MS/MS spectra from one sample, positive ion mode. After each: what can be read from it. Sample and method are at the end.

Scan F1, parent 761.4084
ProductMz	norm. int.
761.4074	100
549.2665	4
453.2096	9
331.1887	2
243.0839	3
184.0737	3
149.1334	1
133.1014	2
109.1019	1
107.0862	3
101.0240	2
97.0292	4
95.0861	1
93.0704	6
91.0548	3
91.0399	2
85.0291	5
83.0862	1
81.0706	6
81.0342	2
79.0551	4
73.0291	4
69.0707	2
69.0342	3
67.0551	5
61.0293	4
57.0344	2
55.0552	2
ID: Fragments with one fitting formula: 133.1014 C10H13+, 107.0862 C8H11+, 101.0240 C4H5O3+, 95.0861 C7H11+, 93.0704 C7H9+, 91.0548 C7H7+, 85.0291 C4H5O2+. Often a marker: 91.0548 (benzyl or tropylium); isomers are possible. Collision energy 27.5.

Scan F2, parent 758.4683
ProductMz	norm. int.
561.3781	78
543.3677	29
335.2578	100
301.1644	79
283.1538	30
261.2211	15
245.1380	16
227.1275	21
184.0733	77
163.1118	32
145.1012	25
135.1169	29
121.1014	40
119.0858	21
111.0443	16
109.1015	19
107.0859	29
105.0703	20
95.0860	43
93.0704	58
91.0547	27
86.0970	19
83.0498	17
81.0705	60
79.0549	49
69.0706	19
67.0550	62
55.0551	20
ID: Tentative formulas, best first: C39H68NO13+ (score 0.66, explains 90%). Assuming C39H68NO13+: peaks explained: 561.3781 C33H53O7+, 335.2578 C21H35O3+, 301.1644 C15H25O6+, 67.0550 C5H7+. Collision energy 27.5.

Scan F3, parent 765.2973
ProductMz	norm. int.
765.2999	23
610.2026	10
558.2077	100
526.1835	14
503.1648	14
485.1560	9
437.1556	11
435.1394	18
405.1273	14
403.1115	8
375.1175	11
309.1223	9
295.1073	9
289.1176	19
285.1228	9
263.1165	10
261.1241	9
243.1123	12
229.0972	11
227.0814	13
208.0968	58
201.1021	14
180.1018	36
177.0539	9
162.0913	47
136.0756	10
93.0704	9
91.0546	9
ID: Fragments with one fitting formula: 136.0756 C8H10NO+, 93.0704 C7H9+, 91.0546 C7H7+. Collision energy 27.5.

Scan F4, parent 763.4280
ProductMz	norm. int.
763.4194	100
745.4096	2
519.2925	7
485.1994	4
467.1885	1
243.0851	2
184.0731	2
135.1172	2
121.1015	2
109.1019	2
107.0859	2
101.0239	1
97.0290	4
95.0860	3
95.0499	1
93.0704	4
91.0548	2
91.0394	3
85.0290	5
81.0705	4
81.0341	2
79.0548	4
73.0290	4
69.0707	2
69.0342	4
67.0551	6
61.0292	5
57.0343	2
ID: Fragments with one fitting formula: 97.0290 C5H5O2+, 95.0860 C7H11+, 93.0704 C7H9+, 91.0394 C3H7O3+, 85.0290 C4H5O2+, 81.0705 C6H9+, 79.0548 C6H7+, 73.0290 C3H5O2+. Collision energy 27.5.

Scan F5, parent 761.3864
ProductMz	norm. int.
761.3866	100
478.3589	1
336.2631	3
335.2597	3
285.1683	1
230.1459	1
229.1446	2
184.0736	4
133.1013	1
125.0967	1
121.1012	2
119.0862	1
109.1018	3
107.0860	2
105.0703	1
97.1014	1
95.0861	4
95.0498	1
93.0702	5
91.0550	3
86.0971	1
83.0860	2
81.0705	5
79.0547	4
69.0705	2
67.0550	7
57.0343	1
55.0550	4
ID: Fragments with one fitting formula: 121.1012 C9H13+, 109.1018 C8H13+, 107.0860 C8H11+, 95.0861 C7H11+, 93.0702 C7H9+, 83.0860 C6H11+, 81.0705 C6H9+, 79.0547 C6H7+. Collision energy 27.5.

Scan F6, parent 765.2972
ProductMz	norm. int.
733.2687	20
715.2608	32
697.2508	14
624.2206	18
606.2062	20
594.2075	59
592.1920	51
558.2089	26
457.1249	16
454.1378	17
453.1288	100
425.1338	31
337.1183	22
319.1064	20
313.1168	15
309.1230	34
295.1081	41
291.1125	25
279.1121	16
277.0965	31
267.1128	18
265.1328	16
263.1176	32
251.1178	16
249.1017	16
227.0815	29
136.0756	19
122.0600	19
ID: Fragments with one fitting formula: 136.0756 C8H10NO+, 122.0600 C7H8NO+. Often a marker: 136.0756 (tyrosine immonium); isomers are possible. Collision energy 27.5.

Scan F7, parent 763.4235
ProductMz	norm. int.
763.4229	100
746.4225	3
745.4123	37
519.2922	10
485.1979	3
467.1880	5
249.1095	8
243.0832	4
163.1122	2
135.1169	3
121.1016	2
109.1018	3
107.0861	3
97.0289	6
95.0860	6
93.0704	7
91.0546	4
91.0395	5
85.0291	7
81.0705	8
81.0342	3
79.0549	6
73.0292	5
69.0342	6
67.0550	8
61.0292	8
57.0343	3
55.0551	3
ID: Precursor loses H2O to 745.4123. Fragments with one fitting formula: 97.0289 C5H5O2+, 95.0860 C7H11+, 93.0704 C7H9+, 91.0546 C7H7+, 91.0395 C3H7O3+, 85.0291 C4H5O2+, 81.0705 C6H9+, 79.0549 C6H7+. Collision energy 27.5.

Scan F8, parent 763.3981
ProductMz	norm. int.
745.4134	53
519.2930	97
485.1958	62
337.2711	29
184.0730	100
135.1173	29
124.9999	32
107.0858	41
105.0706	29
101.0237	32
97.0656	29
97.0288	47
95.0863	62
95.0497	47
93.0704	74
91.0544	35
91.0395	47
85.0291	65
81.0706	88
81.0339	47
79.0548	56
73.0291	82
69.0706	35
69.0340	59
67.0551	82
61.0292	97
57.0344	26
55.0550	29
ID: Fragments with one fitting formula: 95.0497 C6H7O+, 93.0704 C7H9+, 91.0395 C3H7O3+, 85.0291 C4H5O2+, 81.0706 C6H9+, 81.0339 C5H5O+, 79.0548 C6H7+, 69.0340 C4H5O+. Collision energy 27.5.

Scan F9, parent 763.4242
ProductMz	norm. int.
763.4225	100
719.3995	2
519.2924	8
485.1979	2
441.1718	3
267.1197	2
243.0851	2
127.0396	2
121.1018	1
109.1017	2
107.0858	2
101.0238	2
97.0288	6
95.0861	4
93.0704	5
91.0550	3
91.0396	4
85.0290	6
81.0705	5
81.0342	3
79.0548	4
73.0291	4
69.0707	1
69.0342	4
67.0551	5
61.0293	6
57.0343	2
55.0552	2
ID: Fragments with one fitting formula: 97.0288 C5H5O2+, 95.0861 C7H11+, 93.0704 C7H9+, 91.0396 C3H7O3+, 85.0290 C4H5O2+, 81.0705 C6H9+, 81.0342 C5H5O+, 79.0548 C6H7+. Collision energy 27.5.

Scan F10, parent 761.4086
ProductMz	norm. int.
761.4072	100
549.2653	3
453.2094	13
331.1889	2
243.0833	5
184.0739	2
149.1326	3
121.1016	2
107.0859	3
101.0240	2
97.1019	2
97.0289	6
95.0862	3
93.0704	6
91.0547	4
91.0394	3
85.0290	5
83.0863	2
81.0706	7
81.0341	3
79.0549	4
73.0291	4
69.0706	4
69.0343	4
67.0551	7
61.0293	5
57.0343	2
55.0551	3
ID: Peaks explained: 453.2094 C21H34NaO9+, 97.0289 C5H5O2+, 93.0704 C7H9+, 81.0706 C6H9+, 67.0551 C5H7+, 61.0293 C2H5O2+. C39H62NaO13+; most likely C39H62O13 as [M+Na]+. No structure assigned. Collision energy 27.5.

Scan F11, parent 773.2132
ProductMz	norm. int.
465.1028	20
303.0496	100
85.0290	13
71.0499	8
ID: Fragment formulas: 465.1028 C21H21O12+, 303.0496 C15H11O7+. C33H41O21+; most likely C33H40O21 as [M+H]+. No structure assigned. Class: Flavonoids. Collision energy 27.5.
Chance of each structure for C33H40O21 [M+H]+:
- CC1OC(OC2C(Oc3c(-c4ccc(O)c(O)c4)oc4cc(OC5OC(CO)C(O)C(O)C5O)cc(O)c4c3=O)OC(CO)C(O)C2O)C(O)C(O)C1O (0.08)
- CC1OC(OCC2OC(Oc3c(-c4ccc(O)cc4)oc4cc(O)c(OC5OC(CO)C(O)C(O)C5O)c(O)c4c3=O)C(O)C(O)C2O)C(O)C(O)C1O (0.04)
- CC1OC(OCC2OC(Oc3cc(O)c4c(=O)c(OC5OC(CO)C(O)C(O)C5O)c(-c5ccc(O)c(O)c5)oc4c3)C(O)C(O)C2O)C(O)C(O)C1O (0.03)
- something else (0.85)

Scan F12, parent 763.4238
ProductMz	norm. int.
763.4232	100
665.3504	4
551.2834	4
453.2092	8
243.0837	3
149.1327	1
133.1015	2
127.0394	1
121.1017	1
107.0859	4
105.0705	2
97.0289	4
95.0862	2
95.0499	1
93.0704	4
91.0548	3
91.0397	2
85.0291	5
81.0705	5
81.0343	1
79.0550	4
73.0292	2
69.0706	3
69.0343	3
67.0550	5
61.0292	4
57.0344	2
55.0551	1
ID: Fragments with one fitting formula: 107.0859 C8H11+, 105.0705 C8H9+, 97.0289 C5H5O2+, 95.0862 C7H11+, 93.0704 C7H9+, 91.0548 C7H7+, 85.0291 C4H5O2+, 81.0705 C6H9+. Often a marker: 91.0548 (benzyl or tropylium); isomers are possible. Collision energy 27.5.

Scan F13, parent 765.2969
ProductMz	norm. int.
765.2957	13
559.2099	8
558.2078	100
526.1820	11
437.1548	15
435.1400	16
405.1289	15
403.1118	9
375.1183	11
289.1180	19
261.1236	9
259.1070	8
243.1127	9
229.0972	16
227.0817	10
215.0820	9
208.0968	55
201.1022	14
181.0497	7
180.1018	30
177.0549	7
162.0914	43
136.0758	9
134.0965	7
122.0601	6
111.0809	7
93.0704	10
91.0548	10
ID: Fragments with one fitting formula: 136.0758 C8H10NO+, 134.0965 C9H12N+, 122.0601 C7H8NO+, 111.0809 C7H11O+, 93.0704 C7H9+, 91.0548 C7H7+. Collision energy 27.5.

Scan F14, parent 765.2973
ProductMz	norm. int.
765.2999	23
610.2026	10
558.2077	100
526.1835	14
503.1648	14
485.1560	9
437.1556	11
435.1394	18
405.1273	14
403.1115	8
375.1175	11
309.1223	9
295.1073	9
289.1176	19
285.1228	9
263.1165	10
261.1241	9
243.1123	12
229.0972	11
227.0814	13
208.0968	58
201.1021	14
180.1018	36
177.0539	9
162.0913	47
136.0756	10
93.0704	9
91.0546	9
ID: Fragments with one fitting formula: 136.0756 C8H10NO+, 93.0704 C7H9+, 91.0546 C7H7+. Collision energy 27.5.

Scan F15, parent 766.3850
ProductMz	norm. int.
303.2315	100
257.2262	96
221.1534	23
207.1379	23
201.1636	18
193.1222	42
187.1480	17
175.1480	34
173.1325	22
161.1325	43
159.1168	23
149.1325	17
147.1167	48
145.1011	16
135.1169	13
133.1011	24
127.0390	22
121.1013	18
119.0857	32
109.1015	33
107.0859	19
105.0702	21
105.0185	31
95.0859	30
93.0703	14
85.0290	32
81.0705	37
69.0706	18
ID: Fragments with one fitting formula: 161.1325 C12H17+, 147.1167 C11H15+, 119.0857 C9H11+, 109.1015 C8H13+, 105.0185 C3H5O4+, 95.0859 C7H11+, 85.0290 C4H5O2+, 81.0705 C6H9+. Collision energy 27.5.

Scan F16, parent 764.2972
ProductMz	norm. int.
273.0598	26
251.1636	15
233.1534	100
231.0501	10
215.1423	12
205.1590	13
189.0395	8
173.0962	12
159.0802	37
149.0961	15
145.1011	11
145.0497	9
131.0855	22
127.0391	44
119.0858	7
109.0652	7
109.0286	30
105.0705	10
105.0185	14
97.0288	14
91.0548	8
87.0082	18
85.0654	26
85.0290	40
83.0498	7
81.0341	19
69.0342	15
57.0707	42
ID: Main product ions: 233.1534 C15H21O2+, 159.0802 C11H11O+, 127.0391 C6H7O3+, 109.0286 C6H5O2+, 85.0290 C4H5O2+, 57.0707 C4H9+. Tentative composition C33H50NO19+. Collision energy 27.5.

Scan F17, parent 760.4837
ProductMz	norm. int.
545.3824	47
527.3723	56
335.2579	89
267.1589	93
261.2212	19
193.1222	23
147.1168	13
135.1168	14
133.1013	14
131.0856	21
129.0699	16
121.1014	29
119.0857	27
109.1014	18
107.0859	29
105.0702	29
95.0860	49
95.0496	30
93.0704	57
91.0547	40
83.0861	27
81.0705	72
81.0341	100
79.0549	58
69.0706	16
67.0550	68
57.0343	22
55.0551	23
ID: Fragments with one fitting formula: 107.0859 C8H11+, 95.0860 C7H11+, 95.0496 C6H7O+, 93.0704 C7H9+, 91.0547 C7H7+, 81.0705 C6H9+, 81.0341 C5H5O+, 79.0549 C6H7+. Often a marker: 91.0547 (benzyl or tropylium); isomers are possible. Collision energy 27.5.

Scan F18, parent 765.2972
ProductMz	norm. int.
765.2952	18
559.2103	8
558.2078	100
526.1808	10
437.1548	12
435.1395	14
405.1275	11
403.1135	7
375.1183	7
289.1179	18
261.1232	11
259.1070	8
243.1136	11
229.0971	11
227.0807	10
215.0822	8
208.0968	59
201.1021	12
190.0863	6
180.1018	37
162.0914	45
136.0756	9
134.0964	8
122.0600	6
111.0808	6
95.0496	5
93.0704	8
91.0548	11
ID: Fragments with one fitting formula: 136.0756 C8H10NO+, 134.0964 C9H12N+, 122.0600 C7H8NO+, 111.0808 C7H11O+, 95.0496 C6H7O+, 93.0704 C7H9+, 91.0548 C7H7+. Collision energy 27.5.

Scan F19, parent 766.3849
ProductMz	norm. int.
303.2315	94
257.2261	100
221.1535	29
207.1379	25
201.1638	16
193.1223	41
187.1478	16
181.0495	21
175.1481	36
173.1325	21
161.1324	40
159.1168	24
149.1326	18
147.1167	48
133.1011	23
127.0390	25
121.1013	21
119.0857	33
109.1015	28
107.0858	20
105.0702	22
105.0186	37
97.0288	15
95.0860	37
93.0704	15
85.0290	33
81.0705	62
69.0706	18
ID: Fragments with one fitting formula: 161.1324 C12H17+, 147.1167 C11H15+, 119.0857 C9H11+, 109.1015 C8H13+, 105.0186 C3H5O4+, 95.0860 C7H11+, 85.0290 C4H5O2+, 81.0705 C6H9+. Collision energy 27.5.

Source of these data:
Organism listed for the study: Leonurus japonicus
Acquired on: Q Exactive
Dataset: Reference metabolome of Leonurus japonicus, several tissues, redundant spectra removed
